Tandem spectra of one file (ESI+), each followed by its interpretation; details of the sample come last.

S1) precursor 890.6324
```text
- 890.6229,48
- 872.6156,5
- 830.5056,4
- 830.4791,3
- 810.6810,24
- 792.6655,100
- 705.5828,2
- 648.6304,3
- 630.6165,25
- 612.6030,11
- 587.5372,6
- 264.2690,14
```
Composition C48H92NO11S+; not identified further. RT = 416 s

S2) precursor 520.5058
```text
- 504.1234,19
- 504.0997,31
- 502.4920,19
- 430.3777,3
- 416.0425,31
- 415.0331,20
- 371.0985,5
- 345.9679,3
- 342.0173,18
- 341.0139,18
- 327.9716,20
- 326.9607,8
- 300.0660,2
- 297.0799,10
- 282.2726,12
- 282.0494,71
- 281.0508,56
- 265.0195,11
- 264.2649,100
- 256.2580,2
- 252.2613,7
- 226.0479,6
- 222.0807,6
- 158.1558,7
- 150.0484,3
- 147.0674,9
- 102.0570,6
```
Ion formula probably C34H66NO2+. Much of the strong signal is not assigned to this ion. RT = 417 s

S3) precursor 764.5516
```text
- 744.5876,3
- 623.5354,100
- 603.5306,47 <C39H71O4+ loss of C5H8NO3P>
- 579.5287,4
- 447.1157,4
- 432.0911,3
- 431.0885,4
- 401.3064,6 <C26H41O3+>
- 389.3050,8 <C25H41O3+>
- 387.2879,38 <C25H39O3+>
- 386.2787,8
- 379.2767,4
- 378.2791,17 <C26H36NO+>
- 376.2634,7 <C26H34NO+>
- 375.2917,4
- 375.0976,5
- 374.0899,4
- 373.0976,15
- 372.0926,5
- 371.0996,6
- 359.0648,5
- 358.0695,4
- 357.0773,3
- 357.0619,7
- 356.0703,4
- 355.0718,6
- 343.0078,5
- 299.0828,2
- 284.0466,3
- 283.0467,6
- 281.0502,4
- 265.2532,3
- 225.0518,4
- 224.0652,3
- 223.0631,6
- 184.0732,84 <C5H15NO4P+>
```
Ion formula probably C44H79NO7P+. Likely class: Glycerophospholipids. RT = 418 s

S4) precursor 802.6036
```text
- 744.5852,100 <C46H81O5P+•>
- 603.5315,5
- 184.0725,16
```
Ion formula probably C46H86NNaO6P+. This ion alone may not settle the call. RT = 418 s

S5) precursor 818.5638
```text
- 760.5779,17 <C46H81O6P+•>
- 677.5475,100
- 633.5756,5
- 550.3266,4 <C30H49NO6P+>
- 184.0729,90 <C5H15NO4P+>
```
Composition C47H81NO8P+; not identified further. RT = 419 s

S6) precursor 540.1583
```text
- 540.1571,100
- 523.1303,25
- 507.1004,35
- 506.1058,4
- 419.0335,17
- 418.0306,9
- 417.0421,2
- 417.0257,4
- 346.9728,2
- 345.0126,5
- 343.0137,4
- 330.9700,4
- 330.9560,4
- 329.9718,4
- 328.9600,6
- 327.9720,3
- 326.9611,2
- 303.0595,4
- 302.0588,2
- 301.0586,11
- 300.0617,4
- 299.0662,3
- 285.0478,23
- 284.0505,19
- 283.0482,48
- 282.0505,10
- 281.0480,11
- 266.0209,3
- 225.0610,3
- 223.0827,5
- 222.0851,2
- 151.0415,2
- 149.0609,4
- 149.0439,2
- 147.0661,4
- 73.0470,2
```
No annotation. RT = 420 s

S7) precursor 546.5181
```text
- 546.5260,100 <precursor>
- 529.3752,3
- 481.0713,11
- 284.2899,6
- 280.2620,6 <C18H34NO+>
- 262.2533,95 <C18H32N+>
```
Ion formula probably C36H68NO2+. This scan alone may not settle the call. RT = 425 s

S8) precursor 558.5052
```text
- 558.5067,11 <precursor>
- 541.3989,9
- 523.7859,3
- 523.4688,100 <C33H63O4+ loss of H2O + NH3>
- 313.2727,19 <C19H37O3+>
- 285.2415,13 <C17H33O3+>
```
Ion formula probably C33H68NO5+. RT = 448 s

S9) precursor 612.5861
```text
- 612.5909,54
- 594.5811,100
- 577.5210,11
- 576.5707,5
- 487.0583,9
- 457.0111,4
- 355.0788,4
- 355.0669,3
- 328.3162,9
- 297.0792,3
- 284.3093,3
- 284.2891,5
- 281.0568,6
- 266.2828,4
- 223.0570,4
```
Ranked ion formulas (unconfirmed): C38H78NO4+ (score 0.21, explains 41%). Neutral losses: H2O to 594.5811. RT = 448 s

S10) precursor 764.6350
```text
- 764.6339,100 <precursor>
- 762.1340,1
- 721.5485,1
- 721.5084,4
- 649.5200,1
- 623.5014,2
- 602.5861,3 <C40H76NO2+ loss of C6H10O5>
- 586.5892,2 <C40H76NO+ loss of C6H10O6>
- 584.5711,7
- 579.5200,1
- 572.5685,1
- 313.2774,1
- 282.2751,1
- 280.2683,1
- 264.2673,13 <C18H34N+>
- 262.2516,2 <C18H32N+>
- 252.2706,1
- 184.0726,1
- 164.0089,1
```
Tentatively the lipid HexCer 40:2;O2 (C46H87NO8, [M+H-H2O]+). RT = 448 s

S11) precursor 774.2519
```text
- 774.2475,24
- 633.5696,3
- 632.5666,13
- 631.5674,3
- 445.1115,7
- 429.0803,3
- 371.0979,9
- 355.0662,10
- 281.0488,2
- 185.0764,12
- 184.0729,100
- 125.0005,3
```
Likely siloxane background ion. This scan alone may not settle the call. RT = 451 s

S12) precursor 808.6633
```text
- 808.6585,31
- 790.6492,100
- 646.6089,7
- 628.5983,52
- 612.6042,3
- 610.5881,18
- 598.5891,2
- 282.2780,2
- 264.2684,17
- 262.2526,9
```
Composition C48H90NO8+; not identified further. RT = 452 s

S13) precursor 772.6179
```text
- 772.6158,100 <precursor>
- 770.1345,1
- 631.5620,12 <C41H75O4+ loss of C3H12NO3P>
- 504.3436,1
- 184.0731,22 <C5H15NO4P+>
```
C44H87NO7P+; most likely C44H86NO7P as [M+H]+. No structure assigned. Likely class: Glycerophospholipids. RT = 454 s

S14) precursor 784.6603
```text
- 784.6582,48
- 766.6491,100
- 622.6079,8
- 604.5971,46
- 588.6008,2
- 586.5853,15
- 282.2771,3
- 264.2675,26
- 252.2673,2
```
Composition C46H90NO8+; not identified further. RT = 471 s

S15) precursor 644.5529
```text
- 627.5331,100 <C41H71O4+ loss of NH3>
- 609.5237,25 <C41H69O3+ loss of H2O + NH3>
- 387.2904,42 <C25H39O3+>
- 361.2727,57 <C23H37O3+>
- 329.2545,26
- 311.2442,38
- 311.2273,19
- 293.2253,35 <C22H29+>
- 269.2314,14
- 266.2797,6
- 227.1834,6
- 223.1518,13
- 213.1638,7 <C16H21+>
- 201.1580,4
- 199.1473,7 <C15H19+>
- 187.1437,3
- 185.1368,3
- 181.1033,12
- 169.1043,7
- 159.1173,5 <C12H15+>
- 157.0978,5
- 133.0980,6
- 121.0985,7
- 119.0846,10 <C9H11+>
- 109.1022,4
- 105.0679,5
```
Ion formula probably C41H74NO4+. This scan alone may not settle the call. RT = 484 s

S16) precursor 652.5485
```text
- 652.5455,100 <precursor>
- 650.4719,1
- 635.5336,1
- 635.5010,1
- 634.6396,1
- 634.6140,1
- 603.5334,1
- 575.4993,17 <C37H67O4+ loss of C2H7NO2>
- 547.4659,19
- 407.3147,14 <C25H43O4+>
- 381.2979,14 <C23H41O4+>
- 379.2824,34 <C23H39O4+>
- 355.2823,28 <C21H39O4+>
- 353.2680,3 <C21H37O4+>
- 319.2520,1
- 313.2710,1
- 263.2372,3 <C18H31O+>
- 245.2227,1
- 239.2377,1
- 93.0707,1
```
Ion formula probably C39H74NO6+. RT = 486 s

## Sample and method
This injection: run type: pooled QC; method: positive ion mode
Project: Metabolomics Workbench ST000667 - GNPS - Diabetic Microvascular Plasma/Tissue Comparison
